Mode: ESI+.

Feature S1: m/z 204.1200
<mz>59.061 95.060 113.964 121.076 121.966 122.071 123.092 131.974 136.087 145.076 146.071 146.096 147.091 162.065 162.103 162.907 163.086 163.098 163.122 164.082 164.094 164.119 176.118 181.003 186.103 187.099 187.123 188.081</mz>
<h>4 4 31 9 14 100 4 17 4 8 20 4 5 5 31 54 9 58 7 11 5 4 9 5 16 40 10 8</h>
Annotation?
Not annotated. It comes off at 11.8 min.

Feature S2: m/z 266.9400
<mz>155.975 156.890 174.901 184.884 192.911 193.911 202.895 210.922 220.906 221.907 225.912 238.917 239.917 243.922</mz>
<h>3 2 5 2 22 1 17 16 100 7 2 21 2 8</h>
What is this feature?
Likely inorganic or metal-containing ion. Estimated probability 0.80. It comes off at 11.9 min.

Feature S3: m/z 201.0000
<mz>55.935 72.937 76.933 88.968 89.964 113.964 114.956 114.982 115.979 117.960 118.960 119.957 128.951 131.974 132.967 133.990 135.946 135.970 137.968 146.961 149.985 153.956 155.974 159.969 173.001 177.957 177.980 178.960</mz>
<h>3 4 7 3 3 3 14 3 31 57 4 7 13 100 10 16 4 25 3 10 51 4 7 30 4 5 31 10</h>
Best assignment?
Likely inorganic or metal-containing ion. Estimated probability 0.80. It comes off at 11.9 min.

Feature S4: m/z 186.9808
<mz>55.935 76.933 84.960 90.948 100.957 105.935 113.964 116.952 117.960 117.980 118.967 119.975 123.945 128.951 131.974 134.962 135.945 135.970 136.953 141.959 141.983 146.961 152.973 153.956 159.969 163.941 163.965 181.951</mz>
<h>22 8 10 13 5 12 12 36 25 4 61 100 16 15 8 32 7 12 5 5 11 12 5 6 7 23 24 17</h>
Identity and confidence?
Likely inorganic or metal-containing ion. Estimated probability 0.80. It comes off at 12.1 min.

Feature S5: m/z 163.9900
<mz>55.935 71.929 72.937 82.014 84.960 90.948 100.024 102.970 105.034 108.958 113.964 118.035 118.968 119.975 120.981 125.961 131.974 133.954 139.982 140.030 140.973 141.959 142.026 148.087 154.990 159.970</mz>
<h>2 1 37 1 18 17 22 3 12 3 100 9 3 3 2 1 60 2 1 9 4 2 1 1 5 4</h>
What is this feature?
Likely inorganic or metal-containing ion. Estimated probability 0.80. It comes off at 12.0 min.

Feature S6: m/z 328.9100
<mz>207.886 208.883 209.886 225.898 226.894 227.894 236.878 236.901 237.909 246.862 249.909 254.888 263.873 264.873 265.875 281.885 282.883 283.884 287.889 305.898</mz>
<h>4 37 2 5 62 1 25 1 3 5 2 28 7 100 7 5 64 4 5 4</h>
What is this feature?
Likely inorganic or metal-containing ion. Estimated probability 0.80. It comes off at 11.9 min.

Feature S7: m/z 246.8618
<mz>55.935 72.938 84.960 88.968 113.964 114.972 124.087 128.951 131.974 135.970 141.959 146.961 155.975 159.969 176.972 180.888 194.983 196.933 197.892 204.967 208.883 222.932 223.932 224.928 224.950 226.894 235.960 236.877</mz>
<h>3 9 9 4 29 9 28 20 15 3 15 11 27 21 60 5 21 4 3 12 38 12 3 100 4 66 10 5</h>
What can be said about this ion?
Likely inorganic or metal-containing ion. Estimated probability 0.80. It comes off at 12.1 min.

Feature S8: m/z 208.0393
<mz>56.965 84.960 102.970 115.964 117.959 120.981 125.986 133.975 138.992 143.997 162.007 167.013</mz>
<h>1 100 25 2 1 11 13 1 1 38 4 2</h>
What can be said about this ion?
Probably not a sample metabolite as such: calcium adduct ion, CaC7H10N3O2+. Estimated probability 0.80. It comes off at 12.0 min.

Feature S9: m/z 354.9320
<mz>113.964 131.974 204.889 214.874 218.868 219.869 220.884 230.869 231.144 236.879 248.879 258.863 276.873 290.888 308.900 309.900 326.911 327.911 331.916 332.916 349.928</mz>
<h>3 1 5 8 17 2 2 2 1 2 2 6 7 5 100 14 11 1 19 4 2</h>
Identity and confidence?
Likely inorganic or metal-containing ion. Estimated probability 0.80. It comes off at 11.8 min.

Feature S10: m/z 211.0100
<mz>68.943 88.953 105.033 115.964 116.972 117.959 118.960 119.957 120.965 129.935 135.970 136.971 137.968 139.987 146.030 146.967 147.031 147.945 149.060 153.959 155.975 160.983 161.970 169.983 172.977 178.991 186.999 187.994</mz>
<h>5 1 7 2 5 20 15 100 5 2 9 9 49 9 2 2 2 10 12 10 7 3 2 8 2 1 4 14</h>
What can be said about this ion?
Likely inorganic or metal-containing ion. Estimated probability 0.80. It comes off at 11.9 min.

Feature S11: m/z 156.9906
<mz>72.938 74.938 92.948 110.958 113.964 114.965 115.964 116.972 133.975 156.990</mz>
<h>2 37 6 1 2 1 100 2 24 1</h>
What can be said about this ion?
Likely inorganic or metal-containing ion. Estimated probability 0.80. It comes off at 11.9 min.

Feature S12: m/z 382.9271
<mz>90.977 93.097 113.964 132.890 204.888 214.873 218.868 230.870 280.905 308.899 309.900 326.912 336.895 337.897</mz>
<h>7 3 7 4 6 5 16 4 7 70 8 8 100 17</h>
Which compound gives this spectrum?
Likely inorganic or metal-containing ion. Estimated probability 0.80. It comes off at 11.8 min.

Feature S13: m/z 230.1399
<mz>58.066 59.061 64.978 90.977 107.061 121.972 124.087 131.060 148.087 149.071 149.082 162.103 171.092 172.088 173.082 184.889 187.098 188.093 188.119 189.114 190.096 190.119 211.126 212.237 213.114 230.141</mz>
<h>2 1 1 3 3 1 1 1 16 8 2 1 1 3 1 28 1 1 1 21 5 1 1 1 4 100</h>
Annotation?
Mass differences fit NH3 to 213.114. It comes off at 11.8 min.

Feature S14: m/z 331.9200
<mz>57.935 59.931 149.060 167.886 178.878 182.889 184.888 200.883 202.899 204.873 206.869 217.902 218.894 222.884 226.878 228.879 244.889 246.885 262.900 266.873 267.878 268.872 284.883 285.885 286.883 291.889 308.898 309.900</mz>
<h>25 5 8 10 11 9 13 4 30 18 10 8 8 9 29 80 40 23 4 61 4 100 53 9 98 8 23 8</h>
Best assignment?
Likely inorganic or metal-containing ion. Estimated probability 0.80. It comes off at 11.8 min.

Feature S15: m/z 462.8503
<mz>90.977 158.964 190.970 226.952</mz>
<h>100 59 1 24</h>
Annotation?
Probably not a sample metabolite as such: salt cluster ion, C4H8O10Cl2Na6K+. Estimated probability 0.87. It comes off at 11.8 min.

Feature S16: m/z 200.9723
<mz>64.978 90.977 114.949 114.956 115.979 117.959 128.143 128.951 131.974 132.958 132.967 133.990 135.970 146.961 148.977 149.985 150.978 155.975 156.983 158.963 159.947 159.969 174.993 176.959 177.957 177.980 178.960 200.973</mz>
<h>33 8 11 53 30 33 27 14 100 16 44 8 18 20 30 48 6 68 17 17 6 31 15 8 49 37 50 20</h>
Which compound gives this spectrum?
Likely inorganic or metal-containing ion. Estimated probability 0.80. It comes off at 11.8 min.

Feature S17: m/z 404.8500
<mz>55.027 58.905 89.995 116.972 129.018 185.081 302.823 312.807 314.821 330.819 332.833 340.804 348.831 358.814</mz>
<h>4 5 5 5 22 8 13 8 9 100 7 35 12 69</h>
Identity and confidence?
Likely inorganic or metal-containing ion. Estimated probability 0.65. It comes off at 11.9 min.

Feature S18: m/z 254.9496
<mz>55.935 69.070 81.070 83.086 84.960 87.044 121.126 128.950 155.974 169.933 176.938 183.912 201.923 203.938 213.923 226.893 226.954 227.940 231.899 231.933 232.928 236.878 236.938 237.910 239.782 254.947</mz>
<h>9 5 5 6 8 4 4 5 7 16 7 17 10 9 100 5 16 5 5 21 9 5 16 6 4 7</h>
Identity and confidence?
Probably not a sample metabolite as such: iron adduct ion, FeC4H9NO6S+. Estimated probability 0.80. It comes off at 12.3 min.

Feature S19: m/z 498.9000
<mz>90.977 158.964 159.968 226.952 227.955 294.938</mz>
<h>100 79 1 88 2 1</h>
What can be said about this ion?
Probably not a sample metabolite as such: salt cluster ion, C7H3O10F6Na6+. Estimated probability 0.96. It comes off at 11.8 min.

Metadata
Mass spectrometer: Q Exactive
Method: C18 reversed-phase, positive mode, Q Exactive
Run type: blank
Project: SEED - - part 1 Jan 2018
